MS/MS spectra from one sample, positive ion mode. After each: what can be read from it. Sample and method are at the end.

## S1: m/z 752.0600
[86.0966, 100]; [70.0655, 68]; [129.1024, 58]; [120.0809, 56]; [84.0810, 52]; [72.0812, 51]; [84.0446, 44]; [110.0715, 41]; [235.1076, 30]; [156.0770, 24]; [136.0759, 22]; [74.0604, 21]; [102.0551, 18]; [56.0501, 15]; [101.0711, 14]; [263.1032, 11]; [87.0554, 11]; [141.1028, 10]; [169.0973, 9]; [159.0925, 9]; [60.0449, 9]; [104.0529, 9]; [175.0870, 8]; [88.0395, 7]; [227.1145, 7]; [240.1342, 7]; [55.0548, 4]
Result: Fragments with one fitting formula: 169.0973 C8H13N2O2+, 159.0925 C10H11N2+, 156.0770 C6H10N3O2+, 141.1028 C7H13N2O+, 136.0759 C8H10NO+, 120.0809 C8H10N+, 110.0715 C5H8N3+, 102.0551 C4H8NO2+, 101.0711 C4H9N2O+, 88.0395 C3H6NO2+, 87.0554 C3H7N2O+, 86.0966 C5H12N+, 84.0810 C5H10N+, 84.0446 C4H6NO+, 74.0604 C3H8NO+, 72.0812 C4H10N+, 70.0655 C4H8N+, 60.0449 C2H6NO+, 56.0501 C3H6N+. Commonly read as 136.0759 (tyrosine immonium), 120.0809 (phenylalanine immonium), 110.0715 (histidine immonium), though other structures fit. No formula scored well. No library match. Eluted at 4.5 min.

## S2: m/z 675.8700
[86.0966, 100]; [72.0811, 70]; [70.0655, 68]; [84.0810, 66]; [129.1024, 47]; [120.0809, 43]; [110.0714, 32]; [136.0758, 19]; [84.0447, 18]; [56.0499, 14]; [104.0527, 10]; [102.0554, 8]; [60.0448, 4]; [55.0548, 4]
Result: Fragments with one fitting formula: 136.0758 C8H10NO+, 120.0809 C8H10N+, 110.0714 C5H8N3+, 102.0554 C4H8NO2+, 86.0966 C5H12N+, 84.0810 C5H10N+, 84.0447 C4H6NO+, 72.0811 C4H10N+, 70.0655 C4H8N+, 56.0499 C3H6N+. Commonly read as 136.0758 (tyrosine immonium), 120.0809 (phenylalanine immonium), 110.0714 (histidine immonium), though other structures fit. No formula scored well. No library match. Eluted at 4.6 min.

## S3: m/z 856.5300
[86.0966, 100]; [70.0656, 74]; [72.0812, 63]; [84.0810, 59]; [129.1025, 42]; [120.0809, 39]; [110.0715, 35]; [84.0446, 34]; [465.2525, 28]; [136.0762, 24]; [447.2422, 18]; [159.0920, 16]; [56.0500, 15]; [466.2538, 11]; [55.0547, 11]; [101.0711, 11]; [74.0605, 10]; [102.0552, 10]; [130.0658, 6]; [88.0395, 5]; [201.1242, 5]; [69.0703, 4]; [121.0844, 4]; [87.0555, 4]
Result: Fragments with one fitting formula: 159.0920 C10H11N2+, 136.0762 C8H10NO+, 130.0658 C9H8N+, 120.0809 C8H10N+, 110.0715 C5H8N3+, 102.0552 C4H8NO2+, 101.0711 C4H9N2O+, 88.0395 C3H6NO2+, 86.0966 C5H12N+, 84.0810 C5H10N+, 84.0446 C4H6NO+, 74.0605 C3H8NO+, 72.0812 C4H10N+, 70.0656 C4H8N+, 56.0500 C3H6N+, 55.0547 C4H7+. Commonly read as 159.0920 (tryptophan immonium), 136.0762 (tyrosine immonium), 120.0809 (phenylalanine immonium), though other structures fit. No formula scored well. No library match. Eluted at 4.9 min.

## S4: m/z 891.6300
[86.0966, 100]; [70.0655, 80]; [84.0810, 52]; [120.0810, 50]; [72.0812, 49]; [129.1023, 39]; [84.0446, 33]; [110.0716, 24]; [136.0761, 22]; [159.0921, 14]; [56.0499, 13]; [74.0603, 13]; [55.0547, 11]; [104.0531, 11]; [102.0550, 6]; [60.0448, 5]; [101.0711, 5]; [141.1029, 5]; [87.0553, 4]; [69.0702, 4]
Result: Fragments with one fitting formula: 159.0921 C10H11N2+, 136.0761 C8H10NO+, 120.0810 C8H10N+, 110.0716 C5H8N3+, 102.0550 C4H8NO2+, 101.0711 C4H9N2O+, 86.0966 C5H12N+, 84.0810 C5H10N+, 84.0446 C4H6NO+, 74.0603 C3H8NO+, 72.0812 C4H10N+, 70.0655 C4H8N+, 60.0448 C2H6NO+, 56.0499 C3H6N+, 55.0547 C4H7+. Commonly read as 136.0761 (tyrosine immonium), 120.0810 (phenylalanine immonium), 110.0716 (histidine immonium), though other structures fit. No formula scored well. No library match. Eluted at 5.1 min.

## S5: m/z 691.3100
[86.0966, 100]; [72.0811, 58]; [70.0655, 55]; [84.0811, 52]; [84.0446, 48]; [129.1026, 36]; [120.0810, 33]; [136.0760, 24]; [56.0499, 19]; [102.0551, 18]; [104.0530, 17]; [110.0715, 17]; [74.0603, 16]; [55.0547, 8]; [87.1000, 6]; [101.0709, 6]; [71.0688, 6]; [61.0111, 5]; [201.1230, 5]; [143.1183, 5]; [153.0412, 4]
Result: Fragments with one fitting formula: 136.0760 C8H10NO+, 120.0810 C8H10N+, 110.0715 C5H8N3+, 102.0551 C4H8NO2+, 101.0709 C4H9N2O+, 86.0966 C5H12N+, 84.0811 C5H10N+, 84.0446 C4H6NO+, 74.0603 C3H8NO+, 72.0811 C4H10N+, 70.0655 C4H8N+, 56.0499 C3H6N+, 55.0547 C4H7+. Commonly read as 136.0760 (tyrosine immonium), 120.0810 (phenylalanine immonium), 110.0715 (histidine immonium), though other structures fit. No formula scored well. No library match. Eluted at 5.2 min.

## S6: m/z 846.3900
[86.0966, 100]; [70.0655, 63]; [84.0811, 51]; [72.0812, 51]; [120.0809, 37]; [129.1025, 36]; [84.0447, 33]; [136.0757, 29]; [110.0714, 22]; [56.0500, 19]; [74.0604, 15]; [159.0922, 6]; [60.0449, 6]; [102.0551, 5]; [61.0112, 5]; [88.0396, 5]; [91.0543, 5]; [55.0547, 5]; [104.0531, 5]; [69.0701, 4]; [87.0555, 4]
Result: Fragments with one fitting formula: 159.0922 C10H11N2+, 136.0757 C8H10NO+, 120.0809 C8H10N+, 110.0714 C5H8N3+, 102.0551 C4H8NO2+, 86.0966 C5H12N+, 84.0811 C5H10N+, 84.0447 C4H6NO+, 74.0604 C3H8NO+, 72.0812 C4H10N+, 70.0655 C4H8N+, 60.0449 C2H6NO+, 56.0500 C3H6N+. Commonly read as 136.0757 (tyrosine immonium), 120.0809 (phenylalanine immonium), 110.0714 (histidine immonium), though other structures fit. No formula scored well. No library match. Eluted at 5.3 min.

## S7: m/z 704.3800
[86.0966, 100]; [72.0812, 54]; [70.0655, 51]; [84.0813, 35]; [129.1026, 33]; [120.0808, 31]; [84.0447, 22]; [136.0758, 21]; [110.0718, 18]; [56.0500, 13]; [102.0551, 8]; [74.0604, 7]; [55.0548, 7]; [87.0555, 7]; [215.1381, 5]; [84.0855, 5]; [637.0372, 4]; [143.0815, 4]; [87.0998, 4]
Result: Fragments with one fitting formula: 136.0758 C8H10NO+, 120.0808 C8H10N+, 102.0551 C4H8NO2+, 87.0555 C3H7N2O+, 86.0966 C5H12N+, 84.0813 C5H10N+, 84.0447 C4H6NO+, 74.0604 C3H8NO+, 72.0812 C4H10N+, 70.0655 C4H8N+, 56.0500 C3H6N+, 55.0548 C4H7+. Commonly read as 136.0758 (tyrosine immonium), 120.0808 (phenylalanine immonium), 86.0966 (leucine or isoleucine immonium), though other structures fit. No formula scored well. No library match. Eluted at 5.3 min.

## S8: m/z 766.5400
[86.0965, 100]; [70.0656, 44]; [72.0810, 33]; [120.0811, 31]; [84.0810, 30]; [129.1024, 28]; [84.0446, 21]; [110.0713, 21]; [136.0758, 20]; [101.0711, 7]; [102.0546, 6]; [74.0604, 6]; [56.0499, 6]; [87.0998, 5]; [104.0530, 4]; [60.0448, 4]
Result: Best ion formula, uncertain: C43H77NO8P+. Confidence 0.50. Eluted at 5.4 min.
Assigned peaks: 56.0499 C3H6N+; 60.0448 C2H6NO+; 70.0656 C4H8N+; 72.0810 C4H10N+; 74.0604 C3H8NO+; 84.0446 C4H6NO+; 84.0810 C5H10N+; 86.0965 C5H12N+; 102.0546 C4H8NO2+; 120.0811 C8H10N+; 136.0758 C8H10NO+

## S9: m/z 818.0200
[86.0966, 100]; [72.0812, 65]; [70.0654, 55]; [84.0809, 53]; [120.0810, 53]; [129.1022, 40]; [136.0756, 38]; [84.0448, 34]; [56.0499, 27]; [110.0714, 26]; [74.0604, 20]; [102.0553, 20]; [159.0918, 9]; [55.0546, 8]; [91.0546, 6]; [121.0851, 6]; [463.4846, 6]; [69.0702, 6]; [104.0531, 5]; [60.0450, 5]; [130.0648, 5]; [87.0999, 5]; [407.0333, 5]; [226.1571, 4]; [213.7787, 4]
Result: Fragments with one fitting formula: 159.0918 C10H11N2+, 130.0648 C9H8N+, 120.0810 C8H10N+, 110.0714 C5H8N3+, 102.0553 C4H8NO2+, 91.0546 C7H7+, 86.0966 C5H12N+, 84.0809 C5H10N+, 84.0448 C4H6NO+, 74.0604 C3H8NO+, 72.0812 C4H10N+, 70.0654 C4H8N+, 69.0702 C5H9+, 60.0450 C2H6NO+, 56.0499 C3H6N+, 55.0546 C4H7+. Commonly read as 120.0810 (phenylalanine immonium), 110.0714 (histidine immonium), 86.0966 (leucine or isoleucine immonium), though other structures fit. No formula scored well. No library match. Eluted at 5.5 min.

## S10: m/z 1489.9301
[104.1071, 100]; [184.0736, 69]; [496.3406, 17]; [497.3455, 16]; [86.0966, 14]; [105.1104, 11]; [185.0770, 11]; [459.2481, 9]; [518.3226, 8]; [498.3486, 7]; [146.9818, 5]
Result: Fragments with one fitting formula: 104.1071 C5H14NO+, 86.0966 C5H12N+. Commonly read as 104.1071 (choline), though other structures fit. No formula scored well. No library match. Eluted at 6.2 min.

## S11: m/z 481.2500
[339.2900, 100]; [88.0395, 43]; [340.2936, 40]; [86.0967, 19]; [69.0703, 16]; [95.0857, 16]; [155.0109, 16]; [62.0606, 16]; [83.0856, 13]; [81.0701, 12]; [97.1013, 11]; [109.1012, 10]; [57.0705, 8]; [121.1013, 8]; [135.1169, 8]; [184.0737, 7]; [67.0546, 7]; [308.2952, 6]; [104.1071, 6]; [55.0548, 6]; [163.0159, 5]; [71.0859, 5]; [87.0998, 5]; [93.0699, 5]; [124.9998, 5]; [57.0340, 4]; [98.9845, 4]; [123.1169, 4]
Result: Fragments with one fitting formula: 135.1169 C10H15+, 121.1013 C9H13+, 109.1012 C8H13+, 104.1071 C5H14NO+, 97.1013 C7H13+, 95.0857 C7H11+, 88.0395 C3H6NO2+, 86.0967 C5H12N+, 83.0856 C6H11+, 81.0701 C6H9+, 71.0859 C5H11+, 69.0703 C5H9+, 67.0546 C5H7+, 62.0606 C2H8NO+, 57.0705 C4H9+, 55.0548 C4H7+. No formula scored well. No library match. Eluted at 6.2 min.

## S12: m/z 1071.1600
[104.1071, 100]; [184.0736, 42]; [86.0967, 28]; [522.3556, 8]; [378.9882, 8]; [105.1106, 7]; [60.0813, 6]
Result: Fragments with one fitting formula: 104.1071 C5H14NO+, 86.0967 C5H12N+, 60.0813 C3H10N+. Commonly read as 104.1071 (choline), though other structures fit. No formula scored well. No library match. Eluted at 6.4 min.

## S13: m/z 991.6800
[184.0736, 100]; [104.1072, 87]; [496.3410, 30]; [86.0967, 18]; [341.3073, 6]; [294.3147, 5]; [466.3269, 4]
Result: Fragments with one fitting formula: 104.1072 C5H14NO+, 86.0967 C5H12N+. Commonly read as 104.1072 (choline), though other structures fit. No formula scored well. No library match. Eluted at 6.9 min.

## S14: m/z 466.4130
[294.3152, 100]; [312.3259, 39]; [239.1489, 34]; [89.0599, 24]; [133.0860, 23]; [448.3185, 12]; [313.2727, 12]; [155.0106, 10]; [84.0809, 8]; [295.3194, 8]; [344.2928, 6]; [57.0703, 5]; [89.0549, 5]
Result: Best ion formula, uncertain: C25H56NO6+. Eluted at 7.3 min.

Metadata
Sample origin: Mus musculus
MS platform: Q Exactive
Extract: methanol-water (1:1)
Material: duodenum
Method: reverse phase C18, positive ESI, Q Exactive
Data set: ABX 3D Mouse Plates 1-16
